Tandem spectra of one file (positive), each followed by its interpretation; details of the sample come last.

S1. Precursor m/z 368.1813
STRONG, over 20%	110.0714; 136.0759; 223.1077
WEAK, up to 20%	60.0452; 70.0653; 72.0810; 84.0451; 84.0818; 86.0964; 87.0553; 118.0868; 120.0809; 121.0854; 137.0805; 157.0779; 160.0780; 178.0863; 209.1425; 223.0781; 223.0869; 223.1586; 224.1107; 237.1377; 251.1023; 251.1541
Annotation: Tentatively Ser-Tyr-Val, CC(C)C(NC(=O)C(Cc1ccc(O)cc1)NC(=O)C(N)CO)C(=O)O or a related isomer (C17H25N3O6, [M+H]+). (p = 0.67). Elutes at 1.5 min.
Possible structures for C17H25N3O6 [M+H]+ (probability): Ser-Tyr-Val, CC(C)C(NC(=O)C(Cc1ccc(O)cc1)NC(=O)C(N)CO)C(=O)O: 0.67 | Tyr-Ser-Val, CC(C)C(NC(=O)C(CO)NC(=O)C(N)Cc1ccc(O)cc1)C(=O)O: 0.05 | something else: 0.28
Peak formulas, by exact mass: 251.1023: C12H15N2O4+ | 223.1077: C11H15N2O3+ | 178.0863: C10H12NO2+ | 136.0759: C8H10NO+ | 120.0809: C8H10N+ | 110.0714: C5H8N3+ | 87.0553: C3H7N2O+ | 86.0964: C5H12N+ | 84.0818: C5H10N+ | 72.0810: C4H10N+ | 70.0653: C4H8N+ | 60.0452: C2H6NO+

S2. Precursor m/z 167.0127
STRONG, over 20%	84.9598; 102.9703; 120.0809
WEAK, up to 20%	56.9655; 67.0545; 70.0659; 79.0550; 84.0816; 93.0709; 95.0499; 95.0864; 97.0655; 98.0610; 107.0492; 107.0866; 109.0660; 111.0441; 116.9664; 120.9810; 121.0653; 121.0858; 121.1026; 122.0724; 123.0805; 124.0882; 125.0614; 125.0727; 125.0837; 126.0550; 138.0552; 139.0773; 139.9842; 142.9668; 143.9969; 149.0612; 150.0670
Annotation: Reads as inorganic or metal-containing ion. A better scan would help confirm this. (p = 0.78). Elutes at 1.5 min.

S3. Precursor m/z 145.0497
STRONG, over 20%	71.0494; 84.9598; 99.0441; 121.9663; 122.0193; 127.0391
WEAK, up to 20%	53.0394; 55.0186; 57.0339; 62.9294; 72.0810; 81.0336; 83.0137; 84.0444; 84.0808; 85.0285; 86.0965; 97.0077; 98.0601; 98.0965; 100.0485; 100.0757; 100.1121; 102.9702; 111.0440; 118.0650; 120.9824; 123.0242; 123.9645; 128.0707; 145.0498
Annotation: Best ion formula, uncertain: C6H9O4+. (p = 0.88). Elutes at 1.5 min.
Peak formulas, by exact mass: 145.0498: C6H9O4+ precursor | 127.0391: C6H7O3+ (H2O lost) | 99.0441: C5H7O2+ (CH2O2 lost) | 85.0285: C4H5O2+ (C2H4O2 lost) | 81.0336: C5H5O+ (CH2O2 + H2O lost) | 71.0494: C4H7O+ (C2H2O3 lost) | 57.0339: C3H5O+ (C3H4O3 lost)

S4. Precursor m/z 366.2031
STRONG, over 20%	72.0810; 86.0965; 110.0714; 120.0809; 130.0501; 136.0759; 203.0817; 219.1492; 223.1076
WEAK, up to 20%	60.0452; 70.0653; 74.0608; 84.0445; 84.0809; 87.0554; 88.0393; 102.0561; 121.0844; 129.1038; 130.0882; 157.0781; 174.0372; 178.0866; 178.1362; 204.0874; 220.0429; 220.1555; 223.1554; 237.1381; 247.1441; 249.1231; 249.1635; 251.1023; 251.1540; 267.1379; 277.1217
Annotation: Tentatively Val-Phe-Thr, CC(C)C(N)C(=O)NC(Cc1ccccc1)C(=O)NC(C(=O)O)C(C)O or a related isomer (C18H27N3O5, [M+H]+). Likely class: Polypeptides. (p = 0.67). Elutes at 1.6 min.
Possible structures for C18H27N3O5 [M+H]+ (probability): Val-Phe-Thr, CC(C)C(N)C(=O)NC(Cc1ccccc1)C(=O)NC(C(=O)O)C(C)O: 0.67 | something else: 0.33
Peak formulas, by exact mass: 251.1540: C17H19N2+ | 251.1023: C12H15N2O4+ | 249.1231: C13H17N2O3+ | 247.1441: C14H19N2O2+ | 237.1381: C16H17N2+ | 223.1554: C10H23O5+ | 223.1076: C11H15N2O3+ | 220.1555: C10H22NO4+ | 219.1492: C13H19N2O+ | 203.0817: C11H11N2O2+ | 178.0866: C10H12NO2+ | 136.0759: C8H10NO+ | 130.0501: C5H8NO3+ | 120.0809: C8H10N+ | 110.0714: C5H8N3+ | 102.0561: C4H8NO2+ | 88.0393: C3H6NO2+ | 87.0554: C3H7N2O+ | 86.0965: C5H12N+ | 84.0809: C5H10N+ | 84.0445: C4H6NO+ | 74.0608: C3H8NO+ | 72.0810: C4H10N+ | 70.0653: C4H8N+

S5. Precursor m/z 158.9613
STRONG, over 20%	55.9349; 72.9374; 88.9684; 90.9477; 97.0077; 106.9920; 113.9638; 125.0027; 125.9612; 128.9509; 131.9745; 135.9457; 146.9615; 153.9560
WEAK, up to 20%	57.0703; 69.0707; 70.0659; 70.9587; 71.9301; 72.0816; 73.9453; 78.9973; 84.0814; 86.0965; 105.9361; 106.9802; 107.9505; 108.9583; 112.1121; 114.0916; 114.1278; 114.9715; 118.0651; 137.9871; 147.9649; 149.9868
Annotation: Reads as inorganic or metal-containing ion. (p = 0.80). Elutes at 1.6 min.

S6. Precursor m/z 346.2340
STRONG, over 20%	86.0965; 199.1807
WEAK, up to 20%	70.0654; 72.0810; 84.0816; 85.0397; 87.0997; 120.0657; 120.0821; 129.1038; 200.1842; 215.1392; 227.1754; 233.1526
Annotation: Tentatively Leu-Leu-Thr, CC(C)CC(N)C(=O)NC(CC(C)C)C(=O)NC(C(=O)O)C(C)O or a related isomer (C16H31N3O5, [M+H]+). Likely class: Polypeptides. (p = 0.51). Elutes at 1.6 min.
Peak formulas, by exact mass: 227.1754: C12H23N2O2+ | 215.1392: C10H19N2O3+ | 199.1807: C11H23N2O+ | 120.0657: C4H10NO3+ | 86.0965: C5H12N+ | 85.0397: C3H5N2O+ | 72.0810: C4H10N+ | 70.0654: C4H8N+

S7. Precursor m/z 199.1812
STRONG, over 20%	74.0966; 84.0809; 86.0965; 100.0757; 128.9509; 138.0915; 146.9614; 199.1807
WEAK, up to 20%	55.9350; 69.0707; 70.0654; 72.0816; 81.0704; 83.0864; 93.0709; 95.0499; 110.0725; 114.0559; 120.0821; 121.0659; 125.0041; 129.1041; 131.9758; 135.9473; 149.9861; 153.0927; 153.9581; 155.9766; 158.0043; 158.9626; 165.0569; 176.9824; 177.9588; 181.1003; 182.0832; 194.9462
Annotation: Ion C11H23N2O+, likely [M+H]+ of C11H22N2O; structure open. (p = 0.73). Elutes at 1.6 min.
Peak formulas, by exact mass: 199.1807: C11H23N2O+ precursor | 100.0757: C5H10NO+ (C6H13N lost) | 86.0965: C5H12N+ | 84.0809: C5H10N+ | 83.0864: C6H11+ | 81.0704: C6H9+ | 74.0966: C4H12N+ | 72.0816: C4H10N+ | 70.0654: C4H8N+ | 69.0707: C5H9+

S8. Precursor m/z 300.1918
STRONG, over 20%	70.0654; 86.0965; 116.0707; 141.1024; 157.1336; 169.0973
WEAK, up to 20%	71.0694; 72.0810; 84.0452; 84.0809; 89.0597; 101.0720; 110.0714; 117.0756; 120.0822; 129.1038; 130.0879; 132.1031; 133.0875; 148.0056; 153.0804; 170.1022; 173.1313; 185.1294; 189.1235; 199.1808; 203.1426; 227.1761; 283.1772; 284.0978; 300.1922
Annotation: Tentatively Ala-Pro-Ile, CCC(C)C(NC(=O)C1CCCN1C(=O)C(C)N)C(=O)O or a related isomer (C14H25N3O4, [M+H]+). Likely class: Carboxylic acids and derivatives. (p = 0.51). Elutes at 1.6 min.
Possible structures for C14H25N3O4 [M+H]+ (probability): Ala-Pro-Ile, CCC(C)C(NC(=O)C1CCCN1C(=O)C(C)N)C(=O)O: 0.10 | Ala-Pro-Leu, CC(C)CC(NC(=O)C1CCCN1C(=O)C(C)N)C(=O)O: 0.05 | something else: 0.85
Peak formulas, by exact mass: 300.1922: C14H26N3O4+ precursor | 227.1761: C12H23N2O2+ (C2H3NO2 lost) | 199.1808: C11H23N2O+ | 189.1235: C8H17N2O3+ | 185.1294: C9H17N2O2+ | 169.0973: C8H13N2O2+ | 157.1336: C8H17N2O+ | 141.1024: C7H13N2O+ | 116.0707: C5H10NO2+ | 110.0714: C5H8N3+ | 86.0965: C5H12N+ | 84.0809: C5H10N+ | 84.0452: C4H6NO+ | 72.0810: C4H10N+ | 70.0654: C4H8N+

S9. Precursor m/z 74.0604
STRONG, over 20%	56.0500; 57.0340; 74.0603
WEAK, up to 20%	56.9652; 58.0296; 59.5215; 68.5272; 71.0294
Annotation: Ion C3H8NO+, likely [M+H]+ of C3H7NO; structure open. (p = 0.99). Elutes at 1.6 min.
Possible structures for C3H7NO [M+H]+ (probability): Aminoacetone, CC(=O)CN: 0.27 | Propanamide, CCC(N)=O: 0.04 | 3-Aminopropanal, NCCC=O: 0.03 | something else: 0.66
Peak formulas, by exact mass: 74.0603: C3H8NO+ precursor | 58.0296: C2H4NO+ (CH4 lost) | 57.0340: C3H5O+ (NH3 lost) | 56.0500: C3H6N+ (H2O lost)

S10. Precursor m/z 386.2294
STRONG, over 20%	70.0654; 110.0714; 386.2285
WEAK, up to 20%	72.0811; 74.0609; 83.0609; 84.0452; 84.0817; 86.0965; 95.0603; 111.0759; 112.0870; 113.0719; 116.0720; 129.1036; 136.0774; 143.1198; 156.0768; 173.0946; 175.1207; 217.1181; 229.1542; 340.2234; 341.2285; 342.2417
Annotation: Best ion formula, uncertain: C18H32N3O6+. (p = 0.74). Elutes at 1.6 min.
Peak formulas, by exact mass: 386.2285: C18H32N3O6+ precursor | 340.2234: C17H30N3O4+ (CH2O2 lost) | 229.1542: C11H21N2O3+ | 217.1181: C9H17N2O4+ | 156.0768: C6H10N3O2+ | 113.0719: C5H9N2O+ | 112.0870: C5H10N3+ | 110.0714: C5H8N3+ | 95.0603: C5H7N2+ | 86.0965: C5H12N+ | 84.0817: C5H10N+ | 84.0452: C4H6NO+ | 74.0609: C3H8NO+ | 72.0811: C4H10N+ | 70.0654: C4H8N+

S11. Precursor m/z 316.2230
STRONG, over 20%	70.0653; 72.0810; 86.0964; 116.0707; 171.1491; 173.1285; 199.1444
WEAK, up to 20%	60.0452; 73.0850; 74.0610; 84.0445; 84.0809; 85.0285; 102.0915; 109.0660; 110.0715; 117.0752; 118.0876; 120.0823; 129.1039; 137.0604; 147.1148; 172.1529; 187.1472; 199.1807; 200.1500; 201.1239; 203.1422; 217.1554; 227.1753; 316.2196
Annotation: Tentatively CC(C)C(N)C(=O)NC(C(=O)NC(C(=O)O)C(C)C)C(C)C or a related isomer (C15H29N3O4, [M+H]+). Likely class: Polypeptides. (p = 0.69). Elutes at 1.6 min.
Possible structures for C15H29N3O4 [M+H]+ (probability): CC(C)C(N)C(=O)NC(C(=O)NC(C(=O)O)C(C)C)C(C)C: 0.69 | something else: 0.31
Peak formulas, by exact mass: 316.2196: C15H30N3O4+ precursor | 227.1753: C12H23N2O2+ (C3H7NO2 lost) | 217.1554: C10H21N2O3+ (C5H9NO lost) | 201.1239: C9H17N2O3+ | 199.1807: C11H23N2O+ | 199.1444: C10H19N2O2+ | 173.1285: C8H17N2O2+ | 171.1491: C9H19N2O+ | 137.0604: C8H9O2+ | 116.0707: C5H10NO2+ | 110.0715: C5H8N3+ | 102.0915: C5H12NO+ | 86.0964: C5H12N+ | 85.0285: C4H5O2+ | 84.0809: C5H10N+ | 84.0445: C4H6NO+ | 72.0810: C4H10N+ | 70.0653: C4H8N+

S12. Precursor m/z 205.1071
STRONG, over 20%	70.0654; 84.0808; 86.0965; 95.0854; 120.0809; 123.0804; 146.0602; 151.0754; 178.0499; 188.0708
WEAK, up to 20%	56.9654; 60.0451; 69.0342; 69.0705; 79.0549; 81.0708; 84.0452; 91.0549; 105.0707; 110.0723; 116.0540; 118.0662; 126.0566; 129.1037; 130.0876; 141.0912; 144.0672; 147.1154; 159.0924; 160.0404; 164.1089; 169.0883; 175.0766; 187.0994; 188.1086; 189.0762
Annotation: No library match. Formula: undetermined. Neutral losses: 3 H2O to 151.0754, CH2O2 + H2O to 141.0912. By mass alone: 120.0809 C8H10N+, 105.0707 C8H9+, 95.0854 C7H11+, 91.0549 C7H7+, 86.0965 C5H12N+, 84.0808 C5H10N+, 84.0452 C4H6NO+, 81.0708 C6H9+, 79.0549 C6H7+, 70.0654 C4H8N+, 69.0705 C5H9+, 69.0342 C4H5O+, 60.0451 C2H6NO+. Often a marker: 120.0809 (phenylalanine immonium), 86.0965 (leucine or isoleucine immonium), 84.0808 (lysine or pipecolate immonium); isomers are possible. Elutes at 1.6 min.

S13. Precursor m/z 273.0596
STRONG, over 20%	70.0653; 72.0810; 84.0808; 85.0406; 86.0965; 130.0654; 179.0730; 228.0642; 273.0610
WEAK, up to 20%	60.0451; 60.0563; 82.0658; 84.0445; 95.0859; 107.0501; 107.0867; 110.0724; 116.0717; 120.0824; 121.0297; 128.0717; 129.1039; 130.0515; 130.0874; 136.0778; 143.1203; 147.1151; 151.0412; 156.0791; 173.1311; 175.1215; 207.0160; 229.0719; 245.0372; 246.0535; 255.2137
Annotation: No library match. Formula: undetermined. By mass alone: 107.0501 C7H7O+, 85.0406 C3H5N2O+, 84.0445 C4H6NO+, 82.0658 C5H8N+, 72.0810 C4H10N+, 70.0653 C4H8N+, 60.0451 C2H6NO+. Often a marker: 84.0445 (glutamate or glutamine fragment), 70.0653 (proline immonium); isomers are possible. Elutes at 1.7 min.

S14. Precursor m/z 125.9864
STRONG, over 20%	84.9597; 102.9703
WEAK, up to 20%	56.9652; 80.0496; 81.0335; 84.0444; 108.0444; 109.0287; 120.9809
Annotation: Probably not a sample metabolite as such: calcium adduct ion, CaC3H4NO2+. (p = 0.65). Elutes at 1.7 min.

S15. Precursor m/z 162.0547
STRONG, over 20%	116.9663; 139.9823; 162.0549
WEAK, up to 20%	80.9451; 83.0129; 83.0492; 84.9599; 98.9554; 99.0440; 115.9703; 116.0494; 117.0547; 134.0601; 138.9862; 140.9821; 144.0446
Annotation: Composition C9H8NO2+; not identified further. A better scan would help confirm this. Much of the strong signal is not assigned to this ion. Elutes at 1.7 min.

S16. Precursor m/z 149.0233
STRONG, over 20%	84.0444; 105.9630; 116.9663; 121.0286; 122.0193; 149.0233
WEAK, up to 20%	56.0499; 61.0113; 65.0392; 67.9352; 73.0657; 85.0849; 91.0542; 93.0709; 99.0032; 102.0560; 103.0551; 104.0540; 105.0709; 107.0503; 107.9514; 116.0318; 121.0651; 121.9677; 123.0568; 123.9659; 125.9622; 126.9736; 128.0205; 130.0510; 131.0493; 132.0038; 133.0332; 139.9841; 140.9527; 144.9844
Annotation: Best ion formula, uncertain: C8H5O3+. Much of the strong signal is not assigned to this ion. Elutes at 1.7 min.

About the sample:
Species: Mus musculus
Mass spectrometer: Q-Exactive
Preparation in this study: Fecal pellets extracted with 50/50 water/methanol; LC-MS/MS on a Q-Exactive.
Sample: treatment: intermittent hypoxia (IHH); setting: In chamber; time: collection 11; dose: 8 weeks; genotype: LDLR knockout; cage: 1; medium: high-fat diet; extract: 50/50 water/methanol; latitude and longitude as deposited: 32.84 N, 117.26 W; material: feces
Study: Mouse Fecal Metabolites
MassIVE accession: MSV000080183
